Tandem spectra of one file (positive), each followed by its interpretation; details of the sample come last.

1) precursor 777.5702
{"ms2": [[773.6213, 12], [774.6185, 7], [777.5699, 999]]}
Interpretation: Tentative composition C40H82NaO12+. This ion alone may not settle the call. Retention 8.2 min.

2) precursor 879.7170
{"ms2": [[451.3566, 999, "C31H47O2+"], [452.3587, 267], [453.3603, 72], [469.3659, 81], [470.3644, 30], [471.3707, 30], [876.5841, 43], [877.5999, 47], [879.7173, 105, "precursor"]]}
Interpretation: Tentative composition C58H96NaO4+. Class: Steroids and steroid derivatives. Confidence 0.88. Retention 8.4 min.

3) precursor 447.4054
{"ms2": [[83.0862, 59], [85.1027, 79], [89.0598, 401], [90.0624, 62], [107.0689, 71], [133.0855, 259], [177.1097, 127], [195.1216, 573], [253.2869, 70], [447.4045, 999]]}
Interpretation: C26H55O5+; most likely C26H54O5 as [M+H]+. No structure assigned. Retention 8.4 min.

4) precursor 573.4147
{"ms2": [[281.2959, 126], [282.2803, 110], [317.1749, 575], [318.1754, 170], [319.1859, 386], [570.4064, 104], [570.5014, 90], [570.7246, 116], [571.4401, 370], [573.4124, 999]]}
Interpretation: Tentative composition C35H57O6+. Retention 8.6 min.

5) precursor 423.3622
{"ms2": [[109.1013, 128, "C8H13+"], [121.1018, 159, "C9H13+"], [135.1157, 100], [205.1583, 105, "C14H21O+"], [217.1963, 113], [219.1740, 210, "C15H23O+"], [327.2680, 516, "C23H35O+ (loss of C7H12)"], [328.2709, 129], [339.2689, 158, "C24H35O+ (loss of C6H12)"], [423.3631, 999, "precursor"]]}
Interpretation: C30H47O+; most likely C30H46O as [M+H]+. No structure assigned. Confidence 0.84. Retention 8.2 min.

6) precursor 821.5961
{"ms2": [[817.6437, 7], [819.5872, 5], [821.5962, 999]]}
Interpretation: Tentative composition C42H86NaO13+. This ion alone may not settle the call. Retention 8.2 min.

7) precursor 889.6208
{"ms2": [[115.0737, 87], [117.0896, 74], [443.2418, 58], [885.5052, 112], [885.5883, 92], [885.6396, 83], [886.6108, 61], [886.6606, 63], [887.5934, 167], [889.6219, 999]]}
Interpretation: Tentative composition C46H90NaO14+. A better scan would help confirm this. Retention 8.7 min.

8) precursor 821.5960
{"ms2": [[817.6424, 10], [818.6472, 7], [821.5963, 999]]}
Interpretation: Tentative composition C42H86NaO13+. This ion alone may not settle the call. Retention 8.2 min.

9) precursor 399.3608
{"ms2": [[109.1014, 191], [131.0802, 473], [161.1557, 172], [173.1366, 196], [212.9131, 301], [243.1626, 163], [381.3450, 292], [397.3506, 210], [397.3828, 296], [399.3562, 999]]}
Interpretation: Tentative composition C28H47O+. A better scan would help confirm this. Retention 8.6 min.

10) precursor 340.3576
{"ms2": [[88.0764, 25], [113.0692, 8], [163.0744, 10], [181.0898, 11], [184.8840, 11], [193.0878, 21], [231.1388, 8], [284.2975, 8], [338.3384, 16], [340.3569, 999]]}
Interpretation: Tentative composition C22H46NO+. A better scan would help confirm this. Retention 8.5 min.

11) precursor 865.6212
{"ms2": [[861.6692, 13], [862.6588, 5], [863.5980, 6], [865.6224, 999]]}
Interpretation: Tentative composition C44H90NaO14+. This ion alone may not settle the call. Retention 8.2 min.

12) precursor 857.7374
{"ms2": [[429.3727, 999, "C29H49O2+"], [430.3766, 351], [431.3783, 46], [854.5767, 38], [855.6138, 37]]}
Interpretation: Tentative composition C58H97O4+. Class: Steroids and steroid derivatives. Confidence 0.83. Retention 8.4 min.

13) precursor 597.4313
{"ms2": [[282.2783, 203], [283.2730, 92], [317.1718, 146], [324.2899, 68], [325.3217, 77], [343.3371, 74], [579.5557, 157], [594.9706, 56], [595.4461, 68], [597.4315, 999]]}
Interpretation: Unassigned. Retention 8.5 min.

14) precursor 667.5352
{"ms2": [[85.1009, 151, "C6H13+"], [89.0600, 453], [133.0857, 618], [177.1121, 379], [265.1611, 142], [341.3426, 142, "C22H45O2+"], [415.2556, 186], [664.4451, 239], [665.4576, 108], [667.5341, 999, "precursor"]]}
Interpretation: [M+H]+ of C36H74O10; a weak lead is CCCCCCCCCCCCCCCCCCOCCOCCOCCOCCOCCOCCOCCOCCOCCO or something close to it. Class: Organooxygen compounds. Confidence 0.51. Retention 8.3 min.
Chance of each structure for C36H74O10 [M+H]+: CCCCCCCCCCCCCCCCCCOCCOCCOCCOCCOCCOCCOCCOCCOCCO, p=38% | other, p=62%

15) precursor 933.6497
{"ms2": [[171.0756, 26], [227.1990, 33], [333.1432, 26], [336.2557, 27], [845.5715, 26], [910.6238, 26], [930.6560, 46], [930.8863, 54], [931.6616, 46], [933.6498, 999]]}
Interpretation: Tentative composition C48H94NaO15+. This ion alone may not settle the call. Retention 8.6 min.

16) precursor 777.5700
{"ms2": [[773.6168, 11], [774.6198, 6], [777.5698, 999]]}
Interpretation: Ion formula C40H82NaO12+; adduct and structure open. This ion alone may not settle the call. Retention 8.2 min.

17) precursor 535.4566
{"ms2": [[89.0590, 680], [133.0849, 592], [177.1112, 350], [239.1502, 120], [254.2205, 152], [283.1754, 351, "C12H27O7+"], [341.3385, 183], [492.4523, 257], [533.3792, 312], [535.4570, 999, "precursor"]]}
Interpretation: Tentative composition C30H63O7+. A better scan would help confirm this. Confidence 0.73. Retention 8.3 min.
Chance of each structure for C30H62O7 [M+H]+: CCCCCCCCCCCCCCCCCCOCCOCCOCCOCCOCCOCCO, p=24% | CCCCCCCCCCOCCOCCOCCOCCOCCOCCOCCCCCCCC, p=3% | other, p=73%

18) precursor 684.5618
{"ms2": [[85.0974, 39], [89.0597, 125], [133.0853, 116], [141.1636, 104, "C10H21+"], [175.1326, 51, "C9H19O3+"], [177.1136, 82], [199.2068, 39], [667.5363, 174, "C36H75O10+ (loss of NH3)"], [668.5399, 84], [684.5608, 999, "precursor"]]}
Interpretation: [M+NH4]+ of C36H74O10; a weak lead is CCCCCCCCCCCCCCCCCCOCCOCCOCCOCCOCCOCCOCCOCCOCCO or something close to it. Class: Organooxygen compounds. Confidence 0.51. Retention 8.3 min.
Chance of each structure for C36H74O10 [M+NH4]+: CCCCCCCCCCCCCCCCCCOCCOCCOCCOCCOCCOCCOCCOCCOCCO, p=41% | other, p=59%

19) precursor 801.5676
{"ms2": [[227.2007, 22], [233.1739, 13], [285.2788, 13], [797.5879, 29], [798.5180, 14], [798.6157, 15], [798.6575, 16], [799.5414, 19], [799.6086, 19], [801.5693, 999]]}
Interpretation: Tentative composition C42H82NaO12+. A better scan would help confirm this. Retention 8.7 min.

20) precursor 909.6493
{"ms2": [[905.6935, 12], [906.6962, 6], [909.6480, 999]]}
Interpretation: Tentative composition C46H94NaO15+. This ion alone may not settle the call. Retention 8.2 min.

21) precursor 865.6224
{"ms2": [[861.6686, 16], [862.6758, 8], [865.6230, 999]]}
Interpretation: Tentative composition C44H90NaO14+. This ion alone may not settle the call. Retention 8.2 min.

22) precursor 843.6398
{"ms2": [[89.0595, 268, "C4H9O2+"], [117.0913, 81, "C6H13O2+"], [133.0862, 263, "C6H13O3+"], [177.1120, 236, "C8H17O4+"], [221.1392, 91, "C10H21O5+"], [341.3419, 166, "C22H45O2+"], [385.3664, 147, "C24H49O3+"], [386.3674, 63], [429.3979, 53], [843.6388, 999, "precursor"]]}
Interpretation: C44H91O14+; most likely C44H90O14 as [M+H]+. No structure assigned. Confidence 0.76. Retention 8.2 min.
Chance of each structure for C44H90O14 [M+H]+: CCCCCCCCCCCCCCCCCCOCCOCCOCCOCCOCCOCCOCCOCCOCCOCCOCCOCCOCCO, p=24% | other, p=76%

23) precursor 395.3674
{"ms2": [[81.0703, 63, "C6H9+"], [95.0860, 37, "C7H11+"], [133.1008, 77, "C10H13+"], [145.1006, 135, "C11H13+"], [147.1167, 59, "C11H15+"], [159.1164, 119, "C12H15+"], [173.1322, 46, "C13H17+"], [241.1945, 32, "C18H25+"], [275.2724, 33, "C20H35+"], [395.3672, 999, "precursor"]]}
Interpretation: Tentative composition C29H47+. Class: Steroids and steroid derivatives. Confidence 0.88. Retention 8.3 min.
Chance of each structure: Ikshusterol, CCC(CCC(C)C1CCC2C3C(O)C=C4CC(O)CCC4(C)C3CCC12C)C(C)C as [M+H-2H2O]+, p=19% | Stigmast-4-ene-3,6-diol, CCC(CCC(C)C1CCC2C3CC(O)C4=CC(O)CCC4(C)C3CCC12C)C(C)C as [M+H-2H2O]+, p=4% | CCC(CCC(C)C1CCC2C3C=CC4=CC=CCC4(C)C3CCC12C)C(C)C as [M+H]+, p=4% | other, p=73%

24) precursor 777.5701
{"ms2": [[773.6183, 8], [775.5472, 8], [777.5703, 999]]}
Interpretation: Tentative composition C40H82NaO12+. This ion alone may not settle the call. Retention 8.2 min.

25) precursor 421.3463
{"ms2": [[173.1322, 444, "C13H17+"], [174.1363, 122], [175.1173, 156], [191.1797, 159, "C14H23+"], [203.1798, 114, "C15H23+"], [217.1592, 999, "C15H21O+"], [217.1999, 208], [218.1596, 279], [419.3265, 109], [421.3448, 916, "precursor"]]}
Interpretation: Tentative composition C30H45O+. Confidence 0.80. Retention 8.5 min.

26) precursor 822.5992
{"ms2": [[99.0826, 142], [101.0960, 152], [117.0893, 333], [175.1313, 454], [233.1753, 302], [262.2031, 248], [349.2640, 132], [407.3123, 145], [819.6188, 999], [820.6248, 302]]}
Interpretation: Tentative composition C47H85NO8P+. A better scan would help confirm this. Retention 8.6 min.

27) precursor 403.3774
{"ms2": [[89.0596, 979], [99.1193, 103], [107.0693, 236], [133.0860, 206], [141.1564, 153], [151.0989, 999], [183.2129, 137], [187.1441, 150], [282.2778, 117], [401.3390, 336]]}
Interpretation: Tentative composition C24H51O4+. Much of the strong signal is not assigned to this ion. Retention 8.4 min.

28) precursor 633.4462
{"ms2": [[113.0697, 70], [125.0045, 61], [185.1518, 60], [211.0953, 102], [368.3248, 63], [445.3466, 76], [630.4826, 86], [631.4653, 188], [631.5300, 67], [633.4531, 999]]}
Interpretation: No confident match or formula. Retention 8.6 min.

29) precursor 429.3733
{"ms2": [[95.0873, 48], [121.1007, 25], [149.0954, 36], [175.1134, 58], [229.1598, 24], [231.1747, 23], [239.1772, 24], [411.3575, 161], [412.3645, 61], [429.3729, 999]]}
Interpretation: Ion formula C29H49O2+; adduct and structure open. A better scan would help confirm this. Retention 8.4 min.

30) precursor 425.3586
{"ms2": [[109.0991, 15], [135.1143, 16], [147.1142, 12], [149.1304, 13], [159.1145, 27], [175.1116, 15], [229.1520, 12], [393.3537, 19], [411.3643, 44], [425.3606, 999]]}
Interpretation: Tentative composition C24H50NaO4+. This ion alone may not settle the call. Retention 8.4 min.

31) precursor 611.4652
{"ms2": [[121.1051, 63], [133.0857, 51], [149.1287, 50], [205.1939, 94], [261.1389, 54], [327.2736, 49], [423.3632, 999, "C30H47O+"], [424.3651, 199], [425.3705, 93], [611.4576, 58]]}
Interpretation: C39H63O5+; most likely C39H62O5 as [M+H]+. No structure assigned. Class: Prenol lipids. A better scan would help confirm this. Confidence 0.81. Retention 8.5 min.

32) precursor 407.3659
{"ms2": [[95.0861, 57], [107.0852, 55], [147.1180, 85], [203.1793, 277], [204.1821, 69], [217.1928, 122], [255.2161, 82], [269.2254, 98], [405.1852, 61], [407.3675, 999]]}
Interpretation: Tentative composition C30H47+. A better scan would help confirm this. Retention 8.8 min.

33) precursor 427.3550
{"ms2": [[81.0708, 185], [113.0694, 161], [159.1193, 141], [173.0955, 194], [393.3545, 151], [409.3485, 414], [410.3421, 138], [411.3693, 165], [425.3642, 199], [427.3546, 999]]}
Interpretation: Ion formula C29H47O2+; adduct and structure open. A better scan would help confirm this. Retention 8.5 min.

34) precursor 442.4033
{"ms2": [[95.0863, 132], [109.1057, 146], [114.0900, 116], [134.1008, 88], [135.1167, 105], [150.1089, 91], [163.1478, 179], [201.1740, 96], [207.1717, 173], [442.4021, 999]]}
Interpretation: Tentative composition C30H52NO+. A better scan would help confirm this. Retention 8.7 min.
